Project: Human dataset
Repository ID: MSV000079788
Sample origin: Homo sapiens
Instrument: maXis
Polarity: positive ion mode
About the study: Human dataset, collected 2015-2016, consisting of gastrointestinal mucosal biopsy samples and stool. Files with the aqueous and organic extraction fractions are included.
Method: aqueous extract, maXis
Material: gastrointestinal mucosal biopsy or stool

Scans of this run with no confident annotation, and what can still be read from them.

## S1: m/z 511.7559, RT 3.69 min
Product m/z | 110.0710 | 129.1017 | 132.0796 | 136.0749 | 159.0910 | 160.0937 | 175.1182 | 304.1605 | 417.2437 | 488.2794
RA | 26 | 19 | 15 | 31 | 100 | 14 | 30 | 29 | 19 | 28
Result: No formula scored well. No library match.

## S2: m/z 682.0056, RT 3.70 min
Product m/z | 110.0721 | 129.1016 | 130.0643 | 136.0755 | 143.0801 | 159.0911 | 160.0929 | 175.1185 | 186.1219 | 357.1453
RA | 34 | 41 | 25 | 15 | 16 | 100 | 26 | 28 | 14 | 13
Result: No formula scored well. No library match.

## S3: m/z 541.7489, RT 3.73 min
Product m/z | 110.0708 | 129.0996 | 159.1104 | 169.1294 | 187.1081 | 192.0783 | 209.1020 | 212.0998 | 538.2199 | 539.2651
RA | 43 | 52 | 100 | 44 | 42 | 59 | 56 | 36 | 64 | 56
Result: No formula scored well. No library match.

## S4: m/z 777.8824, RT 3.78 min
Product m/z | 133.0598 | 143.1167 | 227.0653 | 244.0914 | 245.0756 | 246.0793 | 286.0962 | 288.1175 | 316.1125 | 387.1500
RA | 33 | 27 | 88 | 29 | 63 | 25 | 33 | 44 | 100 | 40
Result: No formula scored well. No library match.

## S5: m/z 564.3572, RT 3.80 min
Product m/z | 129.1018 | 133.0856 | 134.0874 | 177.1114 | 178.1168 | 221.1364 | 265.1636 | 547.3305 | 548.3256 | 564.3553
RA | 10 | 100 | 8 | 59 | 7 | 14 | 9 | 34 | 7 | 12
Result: Likely dodecaethylene glycol, OCCOCCOCCOCCOCCOCCOCCOCCOCCOCCOCCOCCO (C24H50O13, [M+NH4]+). Class: Organooxygen compounds.
Peaks: m/z 133.0856 C6H13O3+; m/z 177.1114 C8H17O4+; m/z 221.1364 C10H21O5+; m/z 265.1636 C12H25O6+; m/z 547.3305 C24H51O13+ (loss of NH3); m/z 548.3256 C23H50NO13+ (loss of CH4); m/z 564.3553 precursor
Candidates for C24H50O13 [M+NH4]+, with the chance of each: dodecaethylene glycol, OCCOCCOCCOCCOCCOCCOCCOCCOCCOCCOCCOCCO: 77%; something else: 23%

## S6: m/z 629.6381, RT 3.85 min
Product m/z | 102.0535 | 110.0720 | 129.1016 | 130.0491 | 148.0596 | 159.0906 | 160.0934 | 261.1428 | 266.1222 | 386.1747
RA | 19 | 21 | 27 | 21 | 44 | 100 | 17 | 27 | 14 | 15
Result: By mass alone: 102.0535 C4H8NO2+. No formula scored well. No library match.

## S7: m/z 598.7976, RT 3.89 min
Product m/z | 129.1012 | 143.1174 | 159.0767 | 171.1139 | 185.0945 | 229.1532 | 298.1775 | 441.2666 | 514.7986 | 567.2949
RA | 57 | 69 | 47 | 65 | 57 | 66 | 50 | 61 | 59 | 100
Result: No formula scored well. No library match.

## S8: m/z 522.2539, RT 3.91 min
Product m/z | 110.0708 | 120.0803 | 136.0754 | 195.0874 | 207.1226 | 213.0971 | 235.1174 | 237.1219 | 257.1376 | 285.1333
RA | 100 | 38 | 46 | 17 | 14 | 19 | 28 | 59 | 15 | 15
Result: By mass alone: 120.0803 C8H10N+. No formula scored well. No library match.

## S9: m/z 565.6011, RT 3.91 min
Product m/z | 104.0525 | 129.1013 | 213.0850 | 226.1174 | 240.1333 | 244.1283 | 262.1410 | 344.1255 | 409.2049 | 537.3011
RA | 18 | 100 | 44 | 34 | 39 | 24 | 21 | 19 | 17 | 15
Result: No formula scored well. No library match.

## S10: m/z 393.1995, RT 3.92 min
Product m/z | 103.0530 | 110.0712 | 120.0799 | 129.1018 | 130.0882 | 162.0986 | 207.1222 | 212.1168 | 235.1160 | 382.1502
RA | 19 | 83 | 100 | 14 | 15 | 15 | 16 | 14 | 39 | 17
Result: No formula scored well. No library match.

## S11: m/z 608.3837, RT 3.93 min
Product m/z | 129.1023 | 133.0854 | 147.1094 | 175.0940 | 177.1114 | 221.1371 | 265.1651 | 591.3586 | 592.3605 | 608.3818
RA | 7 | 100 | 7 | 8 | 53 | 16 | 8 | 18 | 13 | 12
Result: Likely HO-PEG13-OH, OCCOCCOCCOCCOCCOCCOCCOCCOCCOCCOCCOCCOCCO (C26H54O14, [M+NH4]+). Class: Organooxygen compounds.
Peaks: m/z 133.0854 C6H13O3+; m/z 177.1114 C8H17O4+; m/z 221.1371 C10H21O5+; m/z 265.1651 C12H25O6+; m/z 591.3586 C26H55O14+ (loss of NH3); m/z 608.3818 precursor
Candidates for C26H54O14 [M+NH4]+, with the chance of each: HO-PEG13-OH, OCCOCCOCCOCCOCCOCCOCCOCCOCCOCCOCCOCCOCCO: 71%; something else: 29%

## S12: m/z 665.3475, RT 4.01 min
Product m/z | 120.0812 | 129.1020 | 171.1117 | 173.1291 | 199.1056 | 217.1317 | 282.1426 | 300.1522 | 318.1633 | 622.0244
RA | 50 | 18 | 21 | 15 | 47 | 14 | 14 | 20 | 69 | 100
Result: Ion C31H49N6O10+, likely [M+H]+ of C31H48N6O10; structure open. Class: Polypeptides.
Peaks: m/z 120.0812 C8H10N+; m/z 129.1020 C6H13N2O+; m/z 171.1117 C8H15N2O2+; m/z 173.1291 C8H17N2O2+; m/z 217.1317 C13H17N2O+; m/z 282.1426 C13H20N3O4+

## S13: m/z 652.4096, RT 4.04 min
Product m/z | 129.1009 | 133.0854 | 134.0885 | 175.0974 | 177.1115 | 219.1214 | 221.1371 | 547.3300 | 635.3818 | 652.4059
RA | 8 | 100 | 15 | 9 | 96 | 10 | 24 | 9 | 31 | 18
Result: Likely HO-PEG14-OH, OCCOCCOCCOCCOCCOCCOCCOCCOCCOCCOCCOCCOCCOCCO (C28H58O15, [M+NH4]+). Class: Organooxygen compounds.
Peaks: m/z 133.0854 C6H13O3+; m/z 175.0974 C8H15O4+; m/z 177.1115 C8H17O4+; m/z 219.1214 C10H19O5+; m/z 221.1371 C10H21O5+; m/z 547.3300 C24H51O13+ (loss of C4H11NO2); m/z 635.3818 C28H59O15+ (loss of NH3); m/z 652.4059 precursor
Candidates for C28H58O15 [M+NH4]+, with the chance of each: HO-PEG14-OH, OCCOCCOCCOCCOCCOCCOCCOCCOCCOCCOCCOCCOCCOCCO: 78%; something else: 22%

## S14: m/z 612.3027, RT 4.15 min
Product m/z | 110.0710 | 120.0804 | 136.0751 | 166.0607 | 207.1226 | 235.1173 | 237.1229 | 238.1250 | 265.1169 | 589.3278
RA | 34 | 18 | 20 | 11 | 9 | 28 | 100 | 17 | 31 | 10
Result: By mass alone: 120.0804 C8H10N+. No formula scored well. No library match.

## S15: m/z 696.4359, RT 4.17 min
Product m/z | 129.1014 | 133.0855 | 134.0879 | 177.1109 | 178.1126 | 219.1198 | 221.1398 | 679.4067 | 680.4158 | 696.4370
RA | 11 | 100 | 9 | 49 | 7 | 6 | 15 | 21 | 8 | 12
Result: Likely HO-PEG15-OH, OCCOCCOCCOCCOCCOCCOCCOCCOCCOCCOCCOCCOCCOCCOCCO (C30H62O16, [M+NH4]+). Class: Organooxygen compounds.
Peaks: m/z 133.0855 C6H13O3+; m/z 177.1109 C8H17O4+; m/z 679.4067 C30H63O16+ (loss of NH3); m/z 696.4370 precursor
Candidates for C30H62O16 [M+NH4]+, with the chance of each: HO-PEG15-OH, OCCOCCOCCOCCOCCOCCOCCOCCOCCOCCOCCOCCOCCOCCOCCO: 88%; something else: 12%

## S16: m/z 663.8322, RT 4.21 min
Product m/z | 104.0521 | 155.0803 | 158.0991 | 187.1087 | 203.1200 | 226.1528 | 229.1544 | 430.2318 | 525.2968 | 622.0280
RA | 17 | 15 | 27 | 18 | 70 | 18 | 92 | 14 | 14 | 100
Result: No formula scored well. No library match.

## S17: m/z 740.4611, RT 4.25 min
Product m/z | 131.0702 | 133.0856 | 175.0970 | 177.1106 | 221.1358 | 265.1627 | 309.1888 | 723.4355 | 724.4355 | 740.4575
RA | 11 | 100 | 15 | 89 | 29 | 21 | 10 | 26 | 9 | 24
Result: [M+NH4]+ of C32H66O17; probably HO-PEG16-OH, OCCOCCOCCOCCOCCOCCOCCOCCOCCOCCOCCOCCOCCOCCOCCOCCO or a near isomer.
Peaks: m/z 131.0702 C6H11O3+; m/z 133.0856 C6H13O3+; m/z 175.0970 C8H15O4+; m/z 177.1106 C8H17O4+; m/z 221.1358 C10H21O5+; m/z 265.1627 C12H25O6+; m/z 309.1888 C14H29O7+; m/z 723.4355 C32H67O17+ (loss of NH3); m/z 724.4355 C31H66NO17+ (loss of CH4); m/z 740.4575 precursor
Candidates for C32H66O17 [M+NH4]+, with the chance of each: HO-PEG16-OH, OCCOCCOCCOCCOCCOCCOCCOCCOCCOCCOCCOCCOCCOCCOCCOCCO: 46%; CCOC(O)COCCOCCOCCOCCOCCOCCOCCOCCOCCOCCOCCOCCOCCOCCO: 5%; something else: 49%

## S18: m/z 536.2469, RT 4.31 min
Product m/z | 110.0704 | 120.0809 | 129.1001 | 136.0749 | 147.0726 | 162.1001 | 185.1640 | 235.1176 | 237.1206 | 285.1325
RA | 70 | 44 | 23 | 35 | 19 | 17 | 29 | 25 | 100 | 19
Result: By mass alone: 120.0809 C8H10N+. No formula scored well. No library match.

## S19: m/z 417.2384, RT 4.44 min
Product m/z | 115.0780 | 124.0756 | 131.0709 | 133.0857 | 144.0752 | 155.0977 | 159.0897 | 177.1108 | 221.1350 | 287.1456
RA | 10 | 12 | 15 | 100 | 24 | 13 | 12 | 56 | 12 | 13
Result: Tentative composition C23H33N2O5+. This scan alone may not settle the call.
Peaks: m/z 124.0756 C7H10NO+; m/z 131.0709 C6H11O3+

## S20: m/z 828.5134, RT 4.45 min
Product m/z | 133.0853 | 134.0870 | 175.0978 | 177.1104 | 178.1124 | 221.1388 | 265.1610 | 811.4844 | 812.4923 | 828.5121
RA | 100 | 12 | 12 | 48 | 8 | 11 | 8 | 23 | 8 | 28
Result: Likely OCCOCCOCCOCCOCCOCCOCCOCCOCCOCCOCCOCCOCCOCCOCCOCCOCCOCCO (C36H74O19, [M+NH4]+).
Peaks: m/z 133.0853 C6H13O3+; m/z 177.1104 C8H17O4+; m/z 221.1388 C10H21O5+; m/z 811.4844 C36H75O19+ (loss of NH3); m/z 828.5121 precursor
Candidates for C36H74O19 [M+NH4]+, with the chance of each: OCCOCCOCCOCCOCCOCCOCCOCCOCCOCCOCCOCCOCCOCCOCCOCCOCCOCCO: 73%; something else: 27%

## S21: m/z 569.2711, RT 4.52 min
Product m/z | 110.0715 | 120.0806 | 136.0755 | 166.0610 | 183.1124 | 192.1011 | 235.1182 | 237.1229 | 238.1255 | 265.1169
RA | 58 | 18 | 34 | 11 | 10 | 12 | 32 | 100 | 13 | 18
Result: By mass alone: 120.0806 C8H10N+. No formula scored well. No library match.

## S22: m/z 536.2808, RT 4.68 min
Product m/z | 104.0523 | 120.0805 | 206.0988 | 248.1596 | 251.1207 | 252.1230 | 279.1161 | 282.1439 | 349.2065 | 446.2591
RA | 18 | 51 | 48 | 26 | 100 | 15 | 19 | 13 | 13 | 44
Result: By mass alone: 120.0805 C8H10N+. No formula scored well. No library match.

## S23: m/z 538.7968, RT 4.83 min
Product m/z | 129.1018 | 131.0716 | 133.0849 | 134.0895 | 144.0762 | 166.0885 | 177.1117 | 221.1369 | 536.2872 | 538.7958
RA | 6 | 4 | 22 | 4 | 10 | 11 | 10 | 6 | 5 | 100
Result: No formula scored well. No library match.

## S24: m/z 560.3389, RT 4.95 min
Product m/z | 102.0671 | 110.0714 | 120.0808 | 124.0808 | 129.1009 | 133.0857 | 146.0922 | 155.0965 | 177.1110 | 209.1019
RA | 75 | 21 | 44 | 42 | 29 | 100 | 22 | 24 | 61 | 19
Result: By mass alone: 120.0808 C8H10N+. No formula scored well. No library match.

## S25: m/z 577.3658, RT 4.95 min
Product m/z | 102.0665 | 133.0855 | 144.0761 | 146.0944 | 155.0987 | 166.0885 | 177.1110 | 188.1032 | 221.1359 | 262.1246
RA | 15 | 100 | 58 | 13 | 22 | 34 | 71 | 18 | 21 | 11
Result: No formula scored well. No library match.

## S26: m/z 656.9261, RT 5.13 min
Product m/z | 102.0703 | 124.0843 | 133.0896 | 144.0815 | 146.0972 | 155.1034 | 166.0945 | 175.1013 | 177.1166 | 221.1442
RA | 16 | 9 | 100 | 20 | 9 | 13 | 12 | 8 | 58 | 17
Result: By mass alone: 146.0972 C10H12N+, 144.0815 C10H10N+. No formula scored well. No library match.

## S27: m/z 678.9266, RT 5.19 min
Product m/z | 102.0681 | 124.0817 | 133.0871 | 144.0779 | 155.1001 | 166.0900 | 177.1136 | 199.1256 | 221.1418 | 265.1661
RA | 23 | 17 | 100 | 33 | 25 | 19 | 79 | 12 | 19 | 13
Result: No formula scored well. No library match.

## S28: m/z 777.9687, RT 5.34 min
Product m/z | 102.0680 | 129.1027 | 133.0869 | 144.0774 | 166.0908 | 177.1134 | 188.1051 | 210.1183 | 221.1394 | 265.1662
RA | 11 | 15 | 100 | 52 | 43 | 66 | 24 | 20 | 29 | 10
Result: By mass alone: 129.1027 C6H13N2O+. No formula scored well. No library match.

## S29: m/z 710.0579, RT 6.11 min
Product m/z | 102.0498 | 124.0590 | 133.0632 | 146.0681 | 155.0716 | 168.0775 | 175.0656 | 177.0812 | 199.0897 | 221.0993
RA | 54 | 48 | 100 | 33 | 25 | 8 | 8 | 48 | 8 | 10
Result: No formula scored well. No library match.

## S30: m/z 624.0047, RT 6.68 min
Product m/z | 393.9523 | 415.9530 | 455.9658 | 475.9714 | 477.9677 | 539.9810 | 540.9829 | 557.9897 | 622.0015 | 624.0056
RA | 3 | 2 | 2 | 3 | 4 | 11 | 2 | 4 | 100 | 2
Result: Likely inorganic or metal-containing ion.

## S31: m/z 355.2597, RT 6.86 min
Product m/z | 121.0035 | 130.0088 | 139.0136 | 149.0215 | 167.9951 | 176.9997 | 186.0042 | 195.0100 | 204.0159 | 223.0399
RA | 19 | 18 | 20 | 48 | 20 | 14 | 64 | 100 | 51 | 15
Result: No formula scored well. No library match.

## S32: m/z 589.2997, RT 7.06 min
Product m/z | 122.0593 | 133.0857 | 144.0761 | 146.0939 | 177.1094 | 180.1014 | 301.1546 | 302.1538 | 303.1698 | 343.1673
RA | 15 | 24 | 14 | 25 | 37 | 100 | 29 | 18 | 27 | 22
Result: Tentative composition C33H41N4O6+. Class: Tetrapyrroles and derivatives.
Peaks: m/z 122.0593 C7H8NO+; m/z 144.0761 C5H10N3O2+; m/z 180.1014 C10H14NO2+; m/z 301.1546 C17H21N2O3+; m/z 302.1538 C21H20NO+; m/z 303.1698 C17H23N2O3+; m/z 343.1673 C24H23O2+
Candidates for C33H40N4O6 [M+H]+, with the chance of each: C=CC1=C(C)C(CC2=NC(=Cc3[nH]c(CC4NC(=O)C(C)=C4CC)c(C)c3CCC(=O)O)C(CCC(=O)O)=C2C)NC1=O: 23%; something else: 77%

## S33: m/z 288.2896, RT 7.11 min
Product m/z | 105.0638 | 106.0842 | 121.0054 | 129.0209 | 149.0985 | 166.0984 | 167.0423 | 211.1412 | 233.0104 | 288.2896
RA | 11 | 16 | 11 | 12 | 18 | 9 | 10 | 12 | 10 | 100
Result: Tentative composition C17H38NO2+.

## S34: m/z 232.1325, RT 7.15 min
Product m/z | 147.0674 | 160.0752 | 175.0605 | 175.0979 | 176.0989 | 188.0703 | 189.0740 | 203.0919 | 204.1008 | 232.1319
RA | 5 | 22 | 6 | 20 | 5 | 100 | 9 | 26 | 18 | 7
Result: Likely 7-Diethylamino-4-methylcoumarin, CCN(CC)c1ccc2c(C)cc(=O)oc2c1 (C14H17NO2, [M+H]+). Class: Coumarins and derivatives.
Peaks: m/z 160.0752 C10H10NO+ (loss of C4H8O); m/z 188.0703 C11H10NO2+ (loss of C3H8); m/z 204.1008 C12H14NO2+ (loss of C2H4); m/z 232.1319 precursor
Candidates for C14H17NO2 [M+H]+, with the chance of each: 7-Diethylamino-4-methylcoumarin, CCN(CC)c1ccc2c(C)cc(=O)oc2c1: 75%; something else: 25%
